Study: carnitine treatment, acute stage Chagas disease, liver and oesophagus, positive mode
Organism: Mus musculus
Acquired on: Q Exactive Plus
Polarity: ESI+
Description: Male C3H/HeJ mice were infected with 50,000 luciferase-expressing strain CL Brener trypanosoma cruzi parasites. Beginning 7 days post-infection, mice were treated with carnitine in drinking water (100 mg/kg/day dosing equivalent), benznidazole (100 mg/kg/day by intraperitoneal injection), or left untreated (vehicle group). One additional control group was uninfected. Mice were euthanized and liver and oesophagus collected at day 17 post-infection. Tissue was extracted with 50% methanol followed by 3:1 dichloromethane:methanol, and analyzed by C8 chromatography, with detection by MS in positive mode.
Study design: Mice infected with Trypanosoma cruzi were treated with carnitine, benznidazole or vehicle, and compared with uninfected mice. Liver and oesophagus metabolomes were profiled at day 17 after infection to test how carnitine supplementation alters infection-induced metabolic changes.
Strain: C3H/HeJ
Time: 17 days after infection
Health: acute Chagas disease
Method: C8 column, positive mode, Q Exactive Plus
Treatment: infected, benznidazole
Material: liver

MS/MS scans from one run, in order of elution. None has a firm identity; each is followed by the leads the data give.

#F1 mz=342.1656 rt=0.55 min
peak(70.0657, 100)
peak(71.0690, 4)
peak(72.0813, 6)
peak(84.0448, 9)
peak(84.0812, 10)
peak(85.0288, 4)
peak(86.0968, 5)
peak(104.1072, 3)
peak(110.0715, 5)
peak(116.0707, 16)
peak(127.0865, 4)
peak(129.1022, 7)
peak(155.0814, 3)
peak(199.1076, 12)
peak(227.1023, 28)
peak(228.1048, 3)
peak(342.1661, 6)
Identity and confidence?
[M+H]+ of C15H23N3O6; probably Pro-Glu-Pro, O=C(O)CCC(NC(=O)C1CCCN1)C(=O)N1CCCC1C(=O)O or a near isomer. Class: Polypeptides.
Ranked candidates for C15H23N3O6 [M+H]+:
- Pro-Glu-Pro, O=C(O)CCC(NC(=O)C1CCCN1)C(=O)N1CCCC1C(=O)O 71%
- other 29%
Annotated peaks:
- 70.0657 = C4H8N+
- 72.0813 = C4H10N+
- 84.0448 = C4H6NO+
- 84.0812 = C5H10N+
- 86.0968 = C5H12N+
- 110.0715 = C5H8N3+
- 116.0707 = C5H10NO2+
- 127.0865 = C6H11N2O+
- 129.1022 = C6H13N2O+
- 199.1076 = C9H15N2O3+ (C6H9NO3 lost)
- 227.1023 = C10H15N2O4+ (C5H9NO2 lost)
- 342.1661 = precursor

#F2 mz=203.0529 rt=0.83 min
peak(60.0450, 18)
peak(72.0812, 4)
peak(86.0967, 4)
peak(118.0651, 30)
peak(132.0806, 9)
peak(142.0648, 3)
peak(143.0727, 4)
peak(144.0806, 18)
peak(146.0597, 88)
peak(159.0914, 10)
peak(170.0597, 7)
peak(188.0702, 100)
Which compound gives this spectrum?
Likely calcium adduct ion: CaC6H15N2OS+.

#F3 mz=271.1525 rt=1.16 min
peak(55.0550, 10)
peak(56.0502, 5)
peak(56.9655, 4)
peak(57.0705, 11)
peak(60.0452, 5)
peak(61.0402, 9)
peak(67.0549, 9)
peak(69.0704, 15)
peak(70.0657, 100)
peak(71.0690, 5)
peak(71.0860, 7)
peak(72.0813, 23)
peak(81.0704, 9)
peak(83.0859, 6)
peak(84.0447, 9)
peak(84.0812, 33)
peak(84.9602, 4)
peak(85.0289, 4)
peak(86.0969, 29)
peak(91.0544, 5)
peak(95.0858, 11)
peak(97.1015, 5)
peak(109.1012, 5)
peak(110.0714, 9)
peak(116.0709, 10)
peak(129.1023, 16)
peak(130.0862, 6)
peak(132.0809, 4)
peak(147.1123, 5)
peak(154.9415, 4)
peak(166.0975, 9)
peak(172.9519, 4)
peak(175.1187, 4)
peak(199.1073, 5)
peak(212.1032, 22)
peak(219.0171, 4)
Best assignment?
By mass alone: 166.0975 C8H12N3O+, 147.1123 C6H15N2O2+, 110.0714 C5H8N3+, 95.0858 C7H11+, 86.0969 C5H12N+, 84.0812 C5H10N+, 84.0447 C4H6NO+, 83.0859 C6H11+, 81.0704 C6H9+, 72.0813 C4H10N+, 71.0860 C5H11+, 70.0657 C4H8N+, 69.0704 C5H9+, 67.0549 C5H7+, 57.0705 C4H9+, 55.0550 C4H7+. Candidate ion formulas, none certain: C8H24N4O4P+ 0.16.

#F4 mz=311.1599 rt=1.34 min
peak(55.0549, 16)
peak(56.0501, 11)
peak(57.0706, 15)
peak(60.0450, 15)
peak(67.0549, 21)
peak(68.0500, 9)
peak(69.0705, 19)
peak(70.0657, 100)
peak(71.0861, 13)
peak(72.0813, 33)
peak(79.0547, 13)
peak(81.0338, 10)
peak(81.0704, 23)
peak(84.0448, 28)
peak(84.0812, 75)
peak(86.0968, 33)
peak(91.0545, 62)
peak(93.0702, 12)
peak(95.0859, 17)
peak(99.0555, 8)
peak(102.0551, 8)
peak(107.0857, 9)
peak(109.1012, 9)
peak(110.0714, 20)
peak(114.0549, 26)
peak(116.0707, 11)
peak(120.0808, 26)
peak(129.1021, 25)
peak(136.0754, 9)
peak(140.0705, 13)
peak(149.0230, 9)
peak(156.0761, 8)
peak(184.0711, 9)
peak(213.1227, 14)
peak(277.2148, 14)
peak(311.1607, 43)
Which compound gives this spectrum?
Ion formula probably C15H23N2O5+. The call may need more than this one scan.
Annotated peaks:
- 55.0549 = C4H7+
- 56.0501 = C3H6N+
- 57.0706 = C4H9+
- 60.0450 = C2H6NO+
- 67.0549 = C5H7+
- 68.0500 = C4H6N+
- 69.0705 = C5H9+
- 70.0657 = C4H8N+
- 71.0861 = C5H11+
- 72.0813 = C4H10N+
- 79.0547 = C6H7+
- 81.0338 = C5H5O+
- 81.0704 = C6H9+
- 84.0448 = C4H6NO+
- 84.0812 = C5H10N+
- 86.0968 = C5H12N+
- 91.0545 = C7H7+
- 93.0702 = C7H9+
- 95.0859 = C7H11+
- 99.0555 = C4H7N2O+
- 102.0551 = C4H8NO2+
- 107.0857 = C8H11+
- 109.1012 = C8H13+
- 114.0549 = C5H8NO2+ (C10H15NO3 lost)
- 116.0707 = C5H10NO2+ (C10H13NO3 lost)
- 120.0808 = C8H10N+ (C7H13NO5 lost)
- 129.1021 = C6H13N2O+ (C9H10O4 lost)
- 136.0754 = C8H10NO+ (C7H13NO4 lost)
- 140.0705 = C7H10NO2+ (C8H13NO3 lost)
- 149.0230 = C8H5O3+ (C7H18N2O2 lost)
- 213.1227 = C10H17N2O3+ (C5H6O2 lost)
- 311.1607 = precursor

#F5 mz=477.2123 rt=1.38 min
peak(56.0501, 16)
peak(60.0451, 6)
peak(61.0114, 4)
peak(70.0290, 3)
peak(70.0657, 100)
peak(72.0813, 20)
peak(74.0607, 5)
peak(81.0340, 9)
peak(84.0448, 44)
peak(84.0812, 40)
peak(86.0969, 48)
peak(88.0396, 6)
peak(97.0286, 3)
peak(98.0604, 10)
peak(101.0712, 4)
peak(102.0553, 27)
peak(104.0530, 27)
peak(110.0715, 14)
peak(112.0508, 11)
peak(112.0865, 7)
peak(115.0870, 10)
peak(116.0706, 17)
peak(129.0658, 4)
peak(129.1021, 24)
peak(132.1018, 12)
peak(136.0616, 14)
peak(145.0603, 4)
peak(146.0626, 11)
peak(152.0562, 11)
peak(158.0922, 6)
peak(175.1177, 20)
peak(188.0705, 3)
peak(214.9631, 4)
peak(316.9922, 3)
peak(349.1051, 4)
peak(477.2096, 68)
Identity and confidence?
By mass alone: 158.0922 C6H12N3O2+, 116.0706 C5H10NO2+, 115.0870 C5H11N2O+, 112.0865 C5H10N3+, 112.0508 C4H6N3O+, 110.0715 C5H8N3+, 102.0553 C4H8NO2+, 98.0604 C5H8NO+, 88.0396 C3H6NO2+, 86.0969 C5H12N+, 84.0812 C5H10N+, 84.0448 C4H6NO+, 81.0340 C5H5O+, 72.0813 C4H10N+, 70.0657 C4H8N+, 60.0451 C2H6NO+, 56.0501 C3H6N+.

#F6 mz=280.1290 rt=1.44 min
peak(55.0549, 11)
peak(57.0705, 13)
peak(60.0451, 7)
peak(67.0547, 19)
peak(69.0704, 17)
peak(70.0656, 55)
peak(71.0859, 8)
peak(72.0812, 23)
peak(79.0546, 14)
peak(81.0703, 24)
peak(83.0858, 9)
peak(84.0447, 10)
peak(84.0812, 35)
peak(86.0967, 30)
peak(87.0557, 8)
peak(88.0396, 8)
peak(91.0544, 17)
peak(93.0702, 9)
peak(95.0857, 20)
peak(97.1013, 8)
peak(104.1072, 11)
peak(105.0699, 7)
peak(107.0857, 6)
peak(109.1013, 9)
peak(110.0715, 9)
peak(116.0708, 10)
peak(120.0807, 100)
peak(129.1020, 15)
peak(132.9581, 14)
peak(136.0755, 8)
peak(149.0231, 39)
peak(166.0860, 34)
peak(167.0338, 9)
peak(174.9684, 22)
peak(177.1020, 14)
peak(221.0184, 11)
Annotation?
Candidate ion formulas, none certain: C13H18N3O4+ 0.53. The first would be C13H17N3O4 as [M+H]+. Assuming C13H18N3O4+: fragments: 177.1020 C10H13N2O+, 167.0338 C8H7O4+, 166.0860 C9H12NO2+, 149.0231 C8H5O3+, 136.0755 C8H10NO+, 129.1020 C6H13N2O+, 120.0807 C8H10N+, 116.0708 C5H10NO2+, 110.0715 C5H8N3+, 109.1013 C8H13+, 107.0857 C8H11+, 105.0699 C8H9+, 104.1072 C5H14NO+, 97.1013 C7H13+, 95.0857 C7H11+, 93.0702 C7H9+, 91.0544 C7H7+, 88.0396 C3H6NO2+, 87.0557 C3H7N2O+, 86.0967 C5H12N+, 84.0812 C5H10N+, 84.0447 C4H6NO+, 83.0858 C6H11+, 81.0703 C6H9+, 79.0546 C6H7+, 72.0812 C4H10N+, 71.0859 C5H11+, 70.0656 C4H8N+, 69.0704 C5H9+, 67.0547 C5H7+, 60.0451 C2H6NO+, 57.0705 C4H9+, 55.0549 C4H7+.

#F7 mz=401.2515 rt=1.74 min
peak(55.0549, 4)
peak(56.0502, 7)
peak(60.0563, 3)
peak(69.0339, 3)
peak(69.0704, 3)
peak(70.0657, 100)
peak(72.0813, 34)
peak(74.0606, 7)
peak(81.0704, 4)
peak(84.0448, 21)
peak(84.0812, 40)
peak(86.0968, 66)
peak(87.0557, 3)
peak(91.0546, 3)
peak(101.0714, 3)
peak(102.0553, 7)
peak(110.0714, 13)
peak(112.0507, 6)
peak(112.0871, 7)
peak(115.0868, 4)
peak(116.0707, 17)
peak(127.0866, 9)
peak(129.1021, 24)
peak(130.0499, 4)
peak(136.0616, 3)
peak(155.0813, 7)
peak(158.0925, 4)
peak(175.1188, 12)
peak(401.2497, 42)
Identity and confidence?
By mass alone: 116.0707 C5H10NO2+, 112.0871 C5H10N3+, 112.0507 C4H6N3O+, 110.0714 C5H8N3+, 102.0553 C4H8NO2+, 86.0968 C5H12N+, 84.0812 C5H10N+, 84.0448 C4H6NO+, 74.0606 C3H8NO+, 72.0813 C4H10N+, 70.0657 C4H8N+, 56.0502 C3H6N+.

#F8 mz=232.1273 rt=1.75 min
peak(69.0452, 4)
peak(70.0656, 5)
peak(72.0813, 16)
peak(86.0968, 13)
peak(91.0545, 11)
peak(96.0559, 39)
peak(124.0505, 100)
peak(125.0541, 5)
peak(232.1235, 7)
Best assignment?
By mass alone: 72.0813 C4H10N+.

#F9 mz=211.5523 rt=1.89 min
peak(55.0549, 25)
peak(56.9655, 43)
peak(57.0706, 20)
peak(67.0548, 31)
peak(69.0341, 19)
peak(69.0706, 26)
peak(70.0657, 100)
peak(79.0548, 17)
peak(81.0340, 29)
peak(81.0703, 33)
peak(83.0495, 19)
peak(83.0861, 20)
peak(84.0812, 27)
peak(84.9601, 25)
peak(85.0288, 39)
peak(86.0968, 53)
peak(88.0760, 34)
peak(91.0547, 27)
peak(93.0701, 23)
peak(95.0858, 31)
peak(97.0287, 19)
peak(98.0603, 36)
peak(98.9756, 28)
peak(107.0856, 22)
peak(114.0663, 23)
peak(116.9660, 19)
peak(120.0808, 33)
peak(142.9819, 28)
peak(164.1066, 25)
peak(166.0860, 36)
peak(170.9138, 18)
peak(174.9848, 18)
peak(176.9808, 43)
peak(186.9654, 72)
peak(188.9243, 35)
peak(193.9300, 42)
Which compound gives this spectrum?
Unknown.

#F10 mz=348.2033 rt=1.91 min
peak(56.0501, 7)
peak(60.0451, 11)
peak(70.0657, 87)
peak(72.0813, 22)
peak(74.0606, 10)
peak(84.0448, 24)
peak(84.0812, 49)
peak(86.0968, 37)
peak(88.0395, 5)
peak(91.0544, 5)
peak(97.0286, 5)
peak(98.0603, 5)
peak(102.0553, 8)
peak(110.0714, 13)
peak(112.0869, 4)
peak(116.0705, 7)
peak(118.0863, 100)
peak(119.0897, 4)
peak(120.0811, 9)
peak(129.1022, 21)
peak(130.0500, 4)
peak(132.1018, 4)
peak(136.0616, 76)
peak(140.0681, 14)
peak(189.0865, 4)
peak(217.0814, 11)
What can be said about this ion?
By mass alone: 120.0811 C8H10N+, 118.0863 C5H12NO2+, 116.0705 C5H10NO2+, 110.0714 C5H8N3+, 102.0553 C4H8NO2+, 98.0603 C5H8NO+, 97.0286 C5H5O2+, 91.0544 C7H7+, 88.0395 C3H6NO2+, 86.0968 C5H12N+, 84.0812 C5H10N+, 84.0448 C4H6NO+, 74.0606 C3H8NO+, 72.0813 C4H10N+, 70.0657 C4H8N+, 60.0451 C2H6NO+, 56.0501 C3H6N+. Candidate ion formulas, none certain: C17H26N5O3+ 0.13.

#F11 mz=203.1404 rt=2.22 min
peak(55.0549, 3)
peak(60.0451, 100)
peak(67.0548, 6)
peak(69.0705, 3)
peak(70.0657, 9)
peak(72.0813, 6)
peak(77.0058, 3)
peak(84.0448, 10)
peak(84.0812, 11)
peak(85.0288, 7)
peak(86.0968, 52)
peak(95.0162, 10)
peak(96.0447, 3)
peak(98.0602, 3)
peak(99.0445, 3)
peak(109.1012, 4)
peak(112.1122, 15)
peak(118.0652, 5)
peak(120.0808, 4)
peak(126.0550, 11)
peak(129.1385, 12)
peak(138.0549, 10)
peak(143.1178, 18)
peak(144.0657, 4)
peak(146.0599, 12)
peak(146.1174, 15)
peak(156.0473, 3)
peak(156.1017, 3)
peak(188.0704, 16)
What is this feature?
By mass alone: 129.1385 C7H17N2+, 112.1122 C7H14N+, 86.0968 C5H12N+, 85.0288 C4H5O2+, 84.0812 C5H10N+, 84.0448 C4H6NO+, 72.0813 C4H10N+, 70.0657 C4H8N+, 67.0548 C5H7+, 60.0451 C2H6NO+.

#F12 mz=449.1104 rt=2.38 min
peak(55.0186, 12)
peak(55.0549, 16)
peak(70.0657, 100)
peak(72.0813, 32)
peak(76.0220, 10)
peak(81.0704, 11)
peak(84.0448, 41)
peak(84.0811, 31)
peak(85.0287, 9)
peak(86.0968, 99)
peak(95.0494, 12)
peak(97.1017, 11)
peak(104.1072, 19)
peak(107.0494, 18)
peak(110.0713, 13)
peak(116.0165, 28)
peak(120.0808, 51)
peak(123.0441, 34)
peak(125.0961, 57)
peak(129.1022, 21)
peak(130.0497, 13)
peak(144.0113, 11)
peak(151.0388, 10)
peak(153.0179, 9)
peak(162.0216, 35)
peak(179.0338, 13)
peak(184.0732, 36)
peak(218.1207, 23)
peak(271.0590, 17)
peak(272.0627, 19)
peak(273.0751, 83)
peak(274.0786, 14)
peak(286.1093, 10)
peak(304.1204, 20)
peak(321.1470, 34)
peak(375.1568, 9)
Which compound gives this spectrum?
By mass alone: 130.0497 C5H8NO3+, 120.0808 C8H10N+, 110.0713 C5H8N3+, 107.0494 C7H7O+, 104.1072 C5H14NO+, 97.1017 C7H13+, 95.0494 C6H7O+, 86.0968 C5H12N+, 85.0287 C4H5O2+, 84.0811 C5H10N+, 84.0448 C4H6NO+, 81.0704 C6H9+, 72.0813 C4H10N+, 70.0657 C4H8N+, 55.0549 C4H7+, 55.0186 C3H3O+.

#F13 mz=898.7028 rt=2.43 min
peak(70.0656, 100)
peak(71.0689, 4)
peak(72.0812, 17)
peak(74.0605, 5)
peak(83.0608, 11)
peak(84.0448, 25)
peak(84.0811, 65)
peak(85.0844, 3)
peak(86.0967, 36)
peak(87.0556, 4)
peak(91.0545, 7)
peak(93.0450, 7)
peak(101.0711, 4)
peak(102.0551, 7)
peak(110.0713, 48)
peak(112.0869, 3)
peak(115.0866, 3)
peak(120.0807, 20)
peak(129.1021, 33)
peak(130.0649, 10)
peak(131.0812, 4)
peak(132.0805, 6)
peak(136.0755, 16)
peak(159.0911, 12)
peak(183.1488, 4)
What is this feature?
By mass alone: 159.0911 C10H11N2+, 132.0805 C9H10N+, 130.0649 C9H8N+, 120.0807 C8H10N+, 110.0713 C5H8N3+, 102.0551 C4H8NO2+, 93.0450 C5H5N2+, 91.0545 C7H7+, 86.0967 C5H12N+, 84.0811 C5H10N+, 84.0448 C4H6NO+, 83.0608 C4H7N2+, 74.0605 C3H8NO+, 72.0812 C4H10N+, 70.0656 C4H8N+.

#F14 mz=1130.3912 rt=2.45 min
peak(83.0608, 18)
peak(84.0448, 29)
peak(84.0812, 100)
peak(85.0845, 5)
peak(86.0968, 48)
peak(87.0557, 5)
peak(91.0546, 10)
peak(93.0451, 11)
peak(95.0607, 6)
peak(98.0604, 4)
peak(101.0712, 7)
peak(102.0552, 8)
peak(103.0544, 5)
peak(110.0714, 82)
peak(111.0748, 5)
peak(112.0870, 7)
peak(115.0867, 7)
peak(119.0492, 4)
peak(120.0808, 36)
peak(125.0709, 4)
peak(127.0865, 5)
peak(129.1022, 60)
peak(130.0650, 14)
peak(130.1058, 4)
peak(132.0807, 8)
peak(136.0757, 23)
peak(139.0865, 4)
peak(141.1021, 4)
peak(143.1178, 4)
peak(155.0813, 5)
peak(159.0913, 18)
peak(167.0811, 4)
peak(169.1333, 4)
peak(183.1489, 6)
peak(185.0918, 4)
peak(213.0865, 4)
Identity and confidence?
By mass alone: 159.0913 C10H11N2+, 132.0807 C9H10N+, 130.0650 C9H8N+, 120.0808 C8H10N+, 115.0867 C5H11N2O+, 112.0870 C5H10N3+, 110.0714 C5H8N3+, 103.0544 C8H7+, 102.0552 C4H8NO2+, 101.0712 C4H9N2O+, 95.0607 C5H7N2+, 93.0451 C5H5N2+, 91.0546 C7H7+, 86.0968 C5H12N+, 84.0812 C5H10N+, 84.0448 C4H6NO+, 83.0608 C4H7N2+.

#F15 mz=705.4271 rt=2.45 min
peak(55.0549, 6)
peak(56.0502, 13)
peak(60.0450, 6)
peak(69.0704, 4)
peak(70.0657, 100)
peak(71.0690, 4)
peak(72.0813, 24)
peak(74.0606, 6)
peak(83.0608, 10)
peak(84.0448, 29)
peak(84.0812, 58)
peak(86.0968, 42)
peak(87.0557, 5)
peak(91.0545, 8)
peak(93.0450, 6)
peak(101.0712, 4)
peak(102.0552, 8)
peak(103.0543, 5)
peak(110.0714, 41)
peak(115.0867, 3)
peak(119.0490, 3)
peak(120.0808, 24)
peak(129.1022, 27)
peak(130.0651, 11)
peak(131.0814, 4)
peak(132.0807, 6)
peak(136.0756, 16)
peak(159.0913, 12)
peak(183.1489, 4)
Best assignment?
By mass alone: 159.0913 C10H11N2+, 132.0807 C9H10N+, 130.0651 C9H8N+, 120.0808 C8H10N+, 110.0714 C5H8N3+, 103.0543 C8H7+, 102.0552 C4H8NO2+, 93.0450 C5H5N2+, 91.0545 C7H7+, 86.0968 C5H12N+, 84.0812 C5H10N+, 84.0448 C4H6NO+, 83.0608 C4H7N2+, 74.0606 C3H8NO+, 72.0813 C4H10N+, 70.0657 C4H8N+, 60.0450 C2H6NO+, 56.0502 C3H6N+, 55.0549 C4H7+.

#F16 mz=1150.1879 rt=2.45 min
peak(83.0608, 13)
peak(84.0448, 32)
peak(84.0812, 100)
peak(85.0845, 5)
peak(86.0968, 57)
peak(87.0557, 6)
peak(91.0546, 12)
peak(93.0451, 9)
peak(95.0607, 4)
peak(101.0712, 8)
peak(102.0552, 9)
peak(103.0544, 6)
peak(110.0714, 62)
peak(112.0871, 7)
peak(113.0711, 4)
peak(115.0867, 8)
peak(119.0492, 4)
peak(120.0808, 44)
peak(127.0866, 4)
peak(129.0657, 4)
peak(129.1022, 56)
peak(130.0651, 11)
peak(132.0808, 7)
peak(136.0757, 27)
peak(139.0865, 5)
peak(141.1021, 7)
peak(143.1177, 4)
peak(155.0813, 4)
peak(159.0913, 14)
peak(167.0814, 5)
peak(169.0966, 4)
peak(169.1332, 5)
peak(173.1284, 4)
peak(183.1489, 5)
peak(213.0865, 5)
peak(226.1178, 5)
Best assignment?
By mass alone: 159.0913 C10H11N2+, 132.0808 C9H10N+, 130.0651 C9H8N+, 120.0808 C8H10N+, 115.0867 C5H11N2O+, 112.0871 C5H10N3+, 110.0714 C5H8N3+, 103.0544 C8H7+, 102.0552 C4H8NO2+, 101.0712 C4H9N2O+, 93.0451 C5H5N2+, 91.0546 C7H7+, 87.0557 C3H7N2O+, 86.0968 C5H12N+, 84.0812 C5H10N+, 84.0448 C4H6NO+, 83.0608 C4H7N2+.
